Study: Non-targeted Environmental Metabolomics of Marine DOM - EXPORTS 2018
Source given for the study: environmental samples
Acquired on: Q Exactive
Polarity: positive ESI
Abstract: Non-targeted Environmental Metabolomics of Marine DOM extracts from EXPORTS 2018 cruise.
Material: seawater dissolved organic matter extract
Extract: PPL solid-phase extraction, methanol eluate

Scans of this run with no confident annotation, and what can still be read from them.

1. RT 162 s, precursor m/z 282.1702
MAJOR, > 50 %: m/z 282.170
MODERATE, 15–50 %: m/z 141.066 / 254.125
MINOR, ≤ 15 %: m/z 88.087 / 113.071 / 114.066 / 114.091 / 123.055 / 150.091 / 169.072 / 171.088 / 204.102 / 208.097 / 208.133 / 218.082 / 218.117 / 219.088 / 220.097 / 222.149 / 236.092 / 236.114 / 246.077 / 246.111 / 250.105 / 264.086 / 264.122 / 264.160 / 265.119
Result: Ion formula probably C15H24NO4+. This scan alone may not settle the call.

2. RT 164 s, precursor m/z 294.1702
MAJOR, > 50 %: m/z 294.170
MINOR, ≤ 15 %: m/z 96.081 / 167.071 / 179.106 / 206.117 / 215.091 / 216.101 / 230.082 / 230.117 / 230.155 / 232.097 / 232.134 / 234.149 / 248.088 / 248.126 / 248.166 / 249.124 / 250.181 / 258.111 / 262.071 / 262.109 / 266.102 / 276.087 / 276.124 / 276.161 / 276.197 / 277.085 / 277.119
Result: Composition C16H24NO4+; not identified further. This scan alone may not settle the call.

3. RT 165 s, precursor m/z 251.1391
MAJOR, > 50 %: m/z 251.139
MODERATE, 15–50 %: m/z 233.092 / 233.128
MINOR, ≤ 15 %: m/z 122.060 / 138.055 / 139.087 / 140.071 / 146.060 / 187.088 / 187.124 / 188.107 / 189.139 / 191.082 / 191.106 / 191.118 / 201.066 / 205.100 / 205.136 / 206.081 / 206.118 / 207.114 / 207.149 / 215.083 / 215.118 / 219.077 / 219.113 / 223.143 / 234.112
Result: Ion C13H19N2O3+, likely [M+H]+ of C13H18N2O3; structure open.
Peaks: 122.060 = C7H8NO+ | 140.071 = C7H10NO2+ | 215.118 = C13H15N2O+ (loss of 2 H2O) | 219.113 = C12H15N2O2+ (loss of CH4O) | 233.128 = C13H17N2O2+ (loss of H2O) | 234.112 = C13H16NO3+ (loss of NH3) | 251.139 = precursor

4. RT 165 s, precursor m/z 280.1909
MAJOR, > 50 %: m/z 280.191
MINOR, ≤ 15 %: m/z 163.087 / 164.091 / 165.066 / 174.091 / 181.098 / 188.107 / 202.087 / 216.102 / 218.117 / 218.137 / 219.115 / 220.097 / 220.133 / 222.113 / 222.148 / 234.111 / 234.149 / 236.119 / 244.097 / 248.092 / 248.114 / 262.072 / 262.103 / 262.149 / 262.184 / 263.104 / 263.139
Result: Ion formula probably C16H26NO3+. This scan alone may not settle the call.

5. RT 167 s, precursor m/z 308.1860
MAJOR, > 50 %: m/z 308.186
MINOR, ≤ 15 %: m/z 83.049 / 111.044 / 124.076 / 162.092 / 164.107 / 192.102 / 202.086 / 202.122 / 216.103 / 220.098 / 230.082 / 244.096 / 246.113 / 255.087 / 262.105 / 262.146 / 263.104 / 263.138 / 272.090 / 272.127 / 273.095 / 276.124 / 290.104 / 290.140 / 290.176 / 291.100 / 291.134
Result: Ion formula probably C17H26NO4+. This scan alone may not settle the call.

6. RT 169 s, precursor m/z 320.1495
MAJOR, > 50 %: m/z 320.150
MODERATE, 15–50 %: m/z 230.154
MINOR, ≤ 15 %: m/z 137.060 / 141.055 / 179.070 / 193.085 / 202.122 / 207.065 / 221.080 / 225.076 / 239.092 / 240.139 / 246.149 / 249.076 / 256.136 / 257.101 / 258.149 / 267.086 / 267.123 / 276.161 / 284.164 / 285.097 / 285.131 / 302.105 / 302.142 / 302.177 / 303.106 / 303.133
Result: Ion C17H22NO5+, likely [M+H]+ of C17H21NO5; structure open.
Chance of each structure for C17H21NO5 [M+H]+: C=C1CC(C2CCC3N2C(=O)CCC32CC(C)C(=O)O2)OC1=O: 6% | CCC1C2C(CCCN3C(=O)C=CC23O)OC12C=C(C)C(=O)O2: 4% | none of these: 90%
Peaks: 137.060 = C8H9O2+ | 141.055 = C7H9O3+ | 179.070 = C10H11O3+ | 193.085 = C11H13O3+ | 202.122 = C13H16NO+ | 207.065 = C11H11O4+ | 221.080 = C12H13O4+ (loss of C5H9NO) | 225.076 = C11H13O5+ (loss of C6H9N) | 230.154 = C15H20NO+ (loss of C2H2O4) | 239.092 = C12H15O5+ (loss of C5H7N) | 240.139 = C16H18NO+ (loss of CH4O4) | 246.149 = C15H20NO2+ (loss of C2H2O3) | 249.076 = C13H13O5+ (loss of C4H9N) | 258.149 = C16H20NO2+ (loss of CH2O3) | 267.123 = C14H19O5+ (loss of C3H3N) | 320.150 = precursor

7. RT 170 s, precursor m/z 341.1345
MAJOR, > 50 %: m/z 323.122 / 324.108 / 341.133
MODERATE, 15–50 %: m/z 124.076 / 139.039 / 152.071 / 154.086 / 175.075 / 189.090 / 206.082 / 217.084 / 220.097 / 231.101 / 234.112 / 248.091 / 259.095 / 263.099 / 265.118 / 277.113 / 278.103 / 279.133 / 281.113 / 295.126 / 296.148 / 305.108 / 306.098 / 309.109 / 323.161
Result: Ion formula probably C15H21N2O7+.
Peaks: 124.076 = C7H10NO+ | 139.039 = C7H7O3+ | 152.071 = C8H10NO2+ | 154.086 = C8H12NO2+ | 175.075 = C11H11O2+ | 189.090 = C12H13O2+ | 206.082 = C11H12NO3+ | 220.097 = C12H14NO3+ | 231.101 = C14H15O3+ | 234.112 = C13H16NO3+ | 248.091 = C13H14NO4+ (loss of C2H7NO3) | 265.118 = C13H17N2O4+ (loss of C2H4O3) | 278.103 = C14H16NO5+ (loss of CH5NO2) | 279.133 = C14H19N2O4+ (loss of CH2O3) | 281.113 = C13H17N2O5+ (loss of C2H4O2) | 306.098 = C15H16NO6+ (loss of H2O + NH3) | 309.109 = C14H17N2O6+ (loss of CH4O) | 324.108 = C15H18NO7+ (loss of NH3) | 341.133 = precursor

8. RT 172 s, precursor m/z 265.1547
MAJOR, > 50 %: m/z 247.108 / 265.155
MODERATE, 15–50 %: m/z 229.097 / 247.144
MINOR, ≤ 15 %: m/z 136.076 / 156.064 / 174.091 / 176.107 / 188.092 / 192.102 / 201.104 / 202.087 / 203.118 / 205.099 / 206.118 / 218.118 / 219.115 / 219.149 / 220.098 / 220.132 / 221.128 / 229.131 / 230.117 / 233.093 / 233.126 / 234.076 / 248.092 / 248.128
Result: Composition C14H21N2O3+; not identified further. This scan alone may not settle the call.
